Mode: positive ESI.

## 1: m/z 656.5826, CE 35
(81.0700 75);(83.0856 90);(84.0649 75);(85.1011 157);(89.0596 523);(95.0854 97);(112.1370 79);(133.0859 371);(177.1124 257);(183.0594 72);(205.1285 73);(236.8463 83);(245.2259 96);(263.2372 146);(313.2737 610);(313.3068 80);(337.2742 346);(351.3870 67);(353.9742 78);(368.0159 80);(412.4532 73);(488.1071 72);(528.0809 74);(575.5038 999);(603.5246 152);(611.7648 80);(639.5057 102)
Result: Best ion formula, uncertain: C39H78NO6+. RT 6.3 min.
Annotated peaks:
m/z 575.5038 C37H67O4+ loss of C2H11NO2
m/z 337.2742 C21H37O3+
m/z 313.2737 C19H37O3+
m/z 263.2372 C18H31O+
m/z 245.2259 C18H29+
m/z 95.0854 C7H11+
m/z 85.1011 C6H13+
m/z 83.0856 C6H11+
m/z 81.0700 C6H9+

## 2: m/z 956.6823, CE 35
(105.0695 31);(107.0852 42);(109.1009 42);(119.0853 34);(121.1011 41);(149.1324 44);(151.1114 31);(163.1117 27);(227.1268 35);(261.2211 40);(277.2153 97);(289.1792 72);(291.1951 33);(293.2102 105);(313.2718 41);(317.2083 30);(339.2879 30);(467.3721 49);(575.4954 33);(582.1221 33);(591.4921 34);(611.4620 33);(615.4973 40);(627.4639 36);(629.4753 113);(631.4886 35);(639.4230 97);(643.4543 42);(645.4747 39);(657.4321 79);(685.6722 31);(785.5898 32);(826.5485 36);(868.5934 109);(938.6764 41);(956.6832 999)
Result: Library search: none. Formula: undetermined. Fragments with one fitting formula: 163.1117 C11H15O+, 149.1324 C11H17+, 119.0853 C9H11+, 109.1009 C8H13+, 107.0852 C8H11+, 105.0695 C8H9+. RT 6.1 min.

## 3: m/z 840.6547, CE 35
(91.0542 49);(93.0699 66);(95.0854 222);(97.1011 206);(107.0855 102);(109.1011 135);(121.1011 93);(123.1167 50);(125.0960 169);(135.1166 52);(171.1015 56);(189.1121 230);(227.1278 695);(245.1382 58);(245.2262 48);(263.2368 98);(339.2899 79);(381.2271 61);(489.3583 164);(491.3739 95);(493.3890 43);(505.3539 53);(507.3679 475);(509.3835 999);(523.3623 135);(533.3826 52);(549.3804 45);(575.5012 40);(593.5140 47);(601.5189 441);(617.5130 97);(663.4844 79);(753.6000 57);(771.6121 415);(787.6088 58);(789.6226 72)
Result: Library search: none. Formula: undetermined. Fragments with one fitting formula: 135.1166 C10H15+, 125.0960 C8H13O+, 109.1011 C8H13+, 107.0855 C8H11+, 97.1011 C7H13+, 95.0854 C7H11+, 93.0699 C7H9+. RT 6.4 min.

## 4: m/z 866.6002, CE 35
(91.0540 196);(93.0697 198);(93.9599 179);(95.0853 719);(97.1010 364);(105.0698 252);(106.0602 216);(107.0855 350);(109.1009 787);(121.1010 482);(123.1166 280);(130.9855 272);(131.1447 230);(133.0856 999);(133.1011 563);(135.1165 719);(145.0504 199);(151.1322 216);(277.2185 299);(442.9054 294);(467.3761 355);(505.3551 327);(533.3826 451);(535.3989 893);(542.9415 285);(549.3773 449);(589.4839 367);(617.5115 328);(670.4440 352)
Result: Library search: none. Formula: undetermined. Fragments with one fitting formula: 135.1165 C10H15+, 123.1166 C9H15+, 109.1009 C8H13+, 107.0855 C8H11+, 105.0698 C8H9+, 97.1010 C7H13+, 95.0853 C7H11+, 93.0697 C7H9+, 91.0540 C7H7+. Often a marker: 91.0540 (benzyl or tropylium); isomers are possible. The spectrum may be mixed. RT 6.5 min.

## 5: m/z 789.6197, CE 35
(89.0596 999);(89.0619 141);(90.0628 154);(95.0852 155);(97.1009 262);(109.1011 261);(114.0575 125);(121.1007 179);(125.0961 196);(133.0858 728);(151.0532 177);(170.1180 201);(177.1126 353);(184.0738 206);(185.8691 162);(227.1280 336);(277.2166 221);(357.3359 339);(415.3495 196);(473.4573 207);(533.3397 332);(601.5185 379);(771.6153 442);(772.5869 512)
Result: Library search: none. Formula: undetermined. Fragments with one fitting formula: 170.1180 C9H16NO2+, 125.0961 C8H13O+, 109.1011 C8H13+, 97.1009 C7H13+, 95.0852 C7H11+, 89.0596 C4H9O2+. Often a marker: 89.0596 (polyethylene glycol unit); isomers are possible. RT 6.2 min.

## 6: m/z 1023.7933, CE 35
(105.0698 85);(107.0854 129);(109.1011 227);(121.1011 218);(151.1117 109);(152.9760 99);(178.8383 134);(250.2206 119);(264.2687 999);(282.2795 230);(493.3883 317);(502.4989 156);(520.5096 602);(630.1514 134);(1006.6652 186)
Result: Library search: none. Formula: undetermined. Fragments with one fitting formula: 151.1117 C10H15O+, 109.1011 C8H13+, 107.0854 C8H11+, 105.0698 C8H9+. RT 6.2 min.

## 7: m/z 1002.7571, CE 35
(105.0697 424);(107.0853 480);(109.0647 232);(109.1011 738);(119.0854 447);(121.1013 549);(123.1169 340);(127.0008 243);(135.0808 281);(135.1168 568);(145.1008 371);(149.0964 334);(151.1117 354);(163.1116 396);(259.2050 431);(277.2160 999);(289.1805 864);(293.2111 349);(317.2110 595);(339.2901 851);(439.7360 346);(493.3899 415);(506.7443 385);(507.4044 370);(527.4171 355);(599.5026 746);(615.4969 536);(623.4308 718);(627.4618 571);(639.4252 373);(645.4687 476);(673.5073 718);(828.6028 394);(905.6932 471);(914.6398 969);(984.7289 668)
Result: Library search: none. Formula: undetermined. Fragments with one fitting formula: 151.1117 C10H15O+, 149.0964 C10H13O+, 145.1008 C11H13+, 135.1168 C10H15+, 135.0808 C9H11O+, 123.1169 C9H15+, 119.0854 C9H11+, 109.1011 C8H13+, 107.0853 C8H11+, 105.0697 C8H9+. RT 6.2 min.

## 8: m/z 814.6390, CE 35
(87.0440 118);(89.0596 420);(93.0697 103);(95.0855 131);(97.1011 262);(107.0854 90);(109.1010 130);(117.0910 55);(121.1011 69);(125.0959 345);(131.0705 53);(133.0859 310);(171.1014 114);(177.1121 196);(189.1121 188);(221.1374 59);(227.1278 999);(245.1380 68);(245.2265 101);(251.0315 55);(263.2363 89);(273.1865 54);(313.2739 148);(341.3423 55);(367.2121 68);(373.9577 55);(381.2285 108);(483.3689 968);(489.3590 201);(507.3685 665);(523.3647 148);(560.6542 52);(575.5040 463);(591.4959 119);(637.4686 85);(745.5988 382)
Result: Best ion formula, uncertain: C46H88NO10+. The spectrum may be mixed. RT 6.4 min.
Annotated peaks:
m/z 591.4959 C37H67O5+
m/z 575.5040 C37H67O4+
m/z 483.3689 C28H51O6+
m/z 381.2285 C21H33O6+
m/z 367.2121 C20H31O6+
m/z 341.3423 C22H45O2+
m/z 313.2739 C19H37O3+
m/z 263.2363 C18H31O+
m/z 245.2265 C18H29+
m/z 245.1380 C12H21O5+
m/z 227.1278 C12H19O4+
m/z 189.1121 C9H17O4+
m/z 171.1014 C9H15O3+
m/z 131.0705 C6H11O3+
m/z 125.0959 C8H13O+
m/z 117.0910 C6H13O2+
m/z 109.1010 C8H13+
m/z 107.0854 C8H11+
m/z 97.1011 C7H13+
m/z 95.0855 C7H11+
m/z 93.0697 C7H9+
m/z 87.0440 C4H7O2+

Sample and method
Sample origin: Homo sapiens
Mass spectrometer: Obitrap ID-X Tribrid
Study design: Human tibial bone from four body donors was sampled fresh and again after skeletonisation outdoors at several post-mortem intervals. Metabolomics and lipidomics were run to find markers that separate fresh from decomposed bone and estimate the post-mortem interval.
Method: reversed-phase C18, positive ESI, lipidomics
Clinical group: deceased body donor
Decomposition stage: Fresh
Time: 2-10 days (fresh, pre-placement)
Material: tibial bone
Dataset: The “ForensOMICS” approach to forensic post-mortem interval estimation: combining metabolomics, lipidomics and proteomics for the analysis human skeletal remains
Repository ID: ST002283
